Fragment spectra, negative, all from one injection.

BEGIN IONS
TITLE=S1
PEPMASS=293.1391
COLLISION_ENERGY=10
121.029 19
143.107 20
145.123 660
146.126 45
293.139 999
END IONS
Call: [M-H]- of C16H22O5; a weak lead is Mono(2-ethyl-5-hydroxyhexyl)phthalate, CCC(CCC(C)O)COC(=O)c1ccccc1C(=O)O or something close to it. Likely class: Benzene and substituted derivatives.
Peaks: 293.139 = C16H21O5- precursor; 145.123 = C8H17O2- (C8H4O3 lost)
Candidates for C16H22O5 [M-H]-, with the chance of each: Mono(2-ethyl-5-hydroxyhexyl)phthalate, CCC(CCC(C)O)COC(=O)c1ccccc1C(=O)O: 35%; 2-(2-ethyl-4-hydroxyhexoxy)carbonylbenzoic acid, CCC(O)CC(CC)COC(=O)c1ccccc1C(=O)O: 3%; other: 62%

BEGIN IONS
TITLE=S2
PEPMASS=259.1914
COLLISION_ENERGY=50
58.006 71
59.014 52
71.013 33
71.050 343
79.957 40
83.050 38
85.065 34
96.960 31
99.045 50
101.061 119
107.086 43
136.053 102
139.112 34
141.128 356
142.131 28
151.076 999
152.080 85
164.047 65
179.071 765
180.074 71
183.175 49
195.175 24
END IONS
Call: Best ion formula, uncertain: C14H27O4-. Much of the strong signal is not assigned to this ion.

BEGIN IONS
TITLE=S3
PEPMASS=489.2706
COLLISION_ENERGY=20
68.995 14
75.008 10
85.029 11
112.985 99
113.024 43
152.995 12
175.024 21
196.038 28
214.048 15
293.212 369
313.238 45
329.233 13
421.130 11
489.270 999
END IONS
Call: Precursor loses C6H8O6 to 313.238. Low-mass fragments fit 113.024 C5H5O3-.

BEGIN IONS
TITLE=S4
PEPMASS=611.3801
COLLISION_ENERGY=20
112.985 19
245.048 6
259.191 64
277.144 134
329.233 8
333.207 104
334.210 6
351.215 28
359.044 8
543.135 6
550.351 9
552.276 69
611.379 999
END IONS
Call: Likely formula C33H56O10 ([M-H]-, ion C33H55O10-). Likely class: Steroids and steroid derivatives. A better scan would help confirm this.
Peaks: 611.379 = C33H55O10- precursor; 333.207 = C20H29O4-; 329.233 = C18H33O5-; 277.144 = C16H21O4-; 259.191 = C14H27O4-
Candidates for C33H56O10 [M-H]-, with the chance of each: cholestane-3,7,12,25-tetrol-3-glucuronide, CC(CCCC(C)(C)O)C1CCC2C3C(O)CC4CC(OC5OC(C(=O)O)C(O)C(O)C5O)CCC4(C)C3CC(O)C12C: 23%; other: 77%

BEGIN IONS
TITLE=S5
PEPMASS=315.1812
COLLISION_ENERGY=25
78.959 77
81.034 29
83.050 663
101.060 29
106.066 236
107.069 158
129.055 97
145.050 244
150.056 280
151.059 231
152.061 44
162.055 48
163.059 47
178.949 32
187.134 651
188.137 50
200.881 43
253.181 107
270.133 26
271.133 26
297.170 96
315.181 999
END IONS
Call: Likely formula C16H28O6 ([M-H]-, ion C16H27O6-).
Peaks: 315.181 = C16H27O6- precursor; 297.170 = C16H25O5- (H2O lost); 253.181 = C15H25O3- (CH2O3 lost); 187.134 = C10H19O3- (C6H8O3 lost); 145.050 = C6H9O4- (C10H18O2 lost); 129.055 = C6H9O3- (C10H18O3 lost); 101.060 = C5H9O2-; 83.050 = C5H7O-; 81.034 = C5H5O-

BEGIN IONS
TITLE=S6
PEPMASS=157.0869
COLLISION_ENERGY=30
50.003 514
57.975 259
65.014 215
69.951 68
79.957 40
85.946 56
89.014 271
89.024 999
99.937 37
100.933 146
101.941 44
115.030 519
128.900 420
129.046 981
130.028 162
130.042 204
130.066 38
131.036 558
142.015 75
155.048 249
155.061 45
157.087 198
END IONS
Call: Likely formula C8H14O3 ([M-H]-, ion C8H13O3-).

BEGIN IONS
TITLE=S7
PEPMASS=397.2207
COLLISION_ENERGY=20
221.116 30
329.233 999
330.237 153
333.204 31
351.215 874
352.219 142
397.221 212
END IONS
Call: Best ion formula, uncertain: C21H33O7-.

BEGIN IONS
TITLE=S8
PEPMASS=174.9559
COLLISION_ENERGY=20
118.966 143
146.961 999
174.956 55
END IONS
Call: Probably not a sample metabolite as such: calcium adduct ion, CaC3H3O6-.

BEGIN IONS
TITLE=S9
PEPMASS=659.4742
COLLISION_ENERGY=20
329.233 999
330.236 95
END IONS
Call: Best ion formula, uncertain: C36H67O10-.
Peaks: 329.233 = C18H33O5-

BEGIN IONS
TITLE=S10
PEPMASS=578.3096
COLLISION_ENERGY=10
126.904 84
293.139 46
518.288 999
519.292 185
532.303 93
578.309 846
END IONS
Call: Best ion formula, uncertain: C27H49NO10P-. Another ion of the same compound would help confirm this.
Peaks: 578.309 = C27H49NO10P- precursor; 532.303 = C26H47NO8P- (CH2O2 lost); 518.288 = C25H45NO8P- (C2H4O2 lost); 293.139 = C16H21O5-

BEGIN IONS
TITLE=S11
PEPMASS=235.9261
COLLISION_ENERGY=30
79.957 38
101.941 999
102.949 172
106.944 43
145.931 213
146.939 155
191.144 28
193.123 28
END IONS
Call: Likely inorganic or metal-containing ion.

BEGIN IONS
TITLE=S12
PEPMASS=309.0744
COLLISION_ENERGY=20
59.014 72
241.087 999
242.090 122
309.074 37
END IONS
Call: Tentatively 2-benzhydryloxyacetic acid, O=C(O)COC(c1ccccc1)c1ccccc1 (C15H14O3, [M-H+HCOONa]-). Likely class: Benzene and substituted derivatives. Another ion of the same compound would help confirm this.
Peaks: 309.074 = C16H14NaO5- precursor; 241.087 = C15H13O3- (CHNaO2 lost); 59.014 = C2H3O2-

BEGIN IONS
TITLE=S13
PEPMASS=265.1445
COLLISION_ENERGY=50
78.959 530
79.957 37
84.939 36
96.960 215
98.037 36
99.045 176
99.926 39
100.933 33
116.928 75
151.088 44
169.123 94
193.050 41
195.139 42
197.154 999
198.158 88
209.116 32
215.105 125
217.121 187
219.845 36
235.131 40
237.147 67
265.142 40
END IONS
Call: Best ion formula, uncertain: C15H21O4-.
Peaks: 265.142 = C15H21O4- precursor; 195.139 = C12H19O2- (C3H2O2 lost); 193.050 = C10H9O4- (C5H12 lost); 169.123 = C10H17O2- (C5H4O2 lost); 99.045 = C5H7O2- (C10H14O2 lost)

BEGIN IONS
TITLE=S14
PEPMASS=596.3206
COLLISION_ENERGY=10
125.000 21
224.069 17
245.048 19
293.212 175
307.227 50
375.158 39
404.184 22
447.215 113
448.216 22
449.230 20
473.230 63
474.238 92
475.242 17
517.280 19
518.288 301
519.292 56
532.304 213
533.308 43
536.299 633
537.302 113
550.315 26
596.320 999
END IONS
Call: Tentatively the lipid LPC 18:2;O2 (C26H50NO9P, [M+HCOO]-).
Peaks: 596.320 = C27H51NO11P- precursor; 550.315 = C26H49NO9P- (CH2O2 lost); 536.299 = C25H47NO9P- (C2H4O2 lost); 532.304 = C26H47NO8P- (CH2O2 + H2O lost); 518.288 = C25H45NO8P- (C2H6O3 lost); 474.238 = C23H39O8P-•; 447.215 = C21H36O8P- (C6H15NO3 lost); 375.158 = C17H28O7P-; 307.227 = C19H31O3-; 293.212 = C18H29O3-

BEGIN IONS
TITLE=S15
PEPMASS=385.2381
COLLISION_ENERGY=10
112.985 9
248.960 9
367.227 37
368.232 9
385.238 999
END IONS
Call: Likely formula C24H34O4 ([M-H]-, ion C24H33O4-).
Peaks: 385.238 = C24H33O4- precursor; 367.227 = C24H31O3- (H2O lost)
Candidates for C24H34O4 [M-H]-, with the chance of each: CC12CCC3C(C4CC4C4(O)CC(O)CCC34C)C1C1CC1C2(O)C#CCO: 26%; CC12CCC(=O)CC1(O)C1CC1C1C2CCC2(C)C1C1CC1C21CCC(O)O1: 5%; other: 69%

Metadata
Study organism: Homo sapiens
Title: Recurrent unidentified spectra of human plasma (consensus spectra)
